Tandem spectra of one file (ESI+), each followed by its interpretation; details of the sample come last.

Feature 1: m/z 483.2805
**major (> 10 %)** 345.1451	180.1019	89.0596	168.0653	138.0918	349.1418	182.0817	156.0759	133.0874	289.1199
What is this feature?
Fragments with one fitting formula: 89.0596 C4H9O2+. No confident formula. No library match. Observed at 4.4 min.

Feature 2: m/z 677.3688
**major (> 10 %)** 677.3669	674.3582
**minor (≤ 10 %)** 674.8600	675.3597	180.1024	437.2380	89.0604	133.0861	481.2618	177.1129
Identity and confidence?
Fragments with one fitting formula: 89.0604 C4H9O2+. No confident formula. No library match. Observed at 4.4 min.

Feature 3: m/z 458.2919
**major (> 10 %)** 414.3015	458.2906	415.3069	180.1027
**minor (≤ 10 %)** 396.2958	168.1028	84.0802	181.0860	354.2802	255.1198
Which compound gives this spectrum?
Tentative composition C27H40NO5+. Observed at 4.4 min.
Peaks:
168.1028 = C9H14NO2+
180.1027 = C10H14NO2+
414.3015 = C26H40NO3+
458.2906 = C27H40NO5+ precursor

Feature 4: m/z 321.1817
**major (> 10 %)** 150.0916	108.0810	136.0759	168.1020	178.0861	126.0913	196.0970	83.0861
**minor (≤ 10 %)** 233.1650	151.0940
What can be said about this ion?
C17H25N2O4+; most likely C17H24N2O4 as [M+H]+. No structure assigned. A better scan would help confirm this. Observed at 4.4 min.
Peaks:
83.0861 = C6H11+
108.0810 = C7H10N+
126.0913 = C7H12NO+
136.0759 = C8H10NO+
150.0916 = C9H12NO+
168.1020 = C9H14NO2+
178.0861 = C10H12NO2+
196.0970 = C10H14NO3+
233.1650 = C14H21N2O+

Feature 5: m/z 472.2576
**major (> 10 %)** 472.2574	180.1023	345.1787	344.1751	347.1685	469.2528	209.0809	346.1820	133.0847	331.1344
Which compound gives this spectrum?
No confident formula. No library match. Observed at 4.4 min.

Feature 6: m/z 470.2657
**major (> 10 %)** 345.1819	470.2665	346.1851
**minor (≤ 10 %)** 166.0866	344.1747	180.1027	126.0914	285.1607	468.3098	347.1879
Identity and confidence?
Formula candidates: C26H36N3O5+, score 0.10. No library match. Observed at 4.5 min.

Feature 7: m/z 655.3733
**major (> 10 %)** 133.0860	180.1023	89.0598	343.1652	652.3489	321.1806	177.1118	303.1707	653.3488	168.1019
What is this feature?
Fragments with one fitting formula: 89.0598 C4H9O2+. No confident formula. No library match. Observed at 4.4 min.

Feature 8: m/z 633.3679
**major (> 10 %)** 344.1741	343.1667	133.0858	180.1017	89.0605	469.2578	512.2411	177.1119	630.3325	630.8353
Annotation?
Tentative composition C28H57O15+. Observed at 4.4 min.
Peaks:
89.0605 = C4H9O2+
133.0858 = C6H13O3+
177.1119 = C8H17O4+
343.1667 = C24H23O2+
Candidates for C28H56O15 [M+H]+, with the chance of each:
COC(=O)CCOCCOCCOCCOCCOCCOCCOCCOCCOCCOCCOCCOCCO, p=21%
none of these, p=79%

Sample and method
Species: Homo sapiens
Instrument: maXis
Study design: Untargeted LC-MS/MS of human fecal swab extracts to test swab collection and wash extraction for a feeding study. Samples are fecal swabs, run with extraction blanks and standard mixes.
Run details: extract: 90% ethanol, resuspended in 50% methanol; material: feces (swab extract); method: C18 RP-UHPLC, positive ESI, Bruker maXis Impact HD
Study: feeding study
Accession: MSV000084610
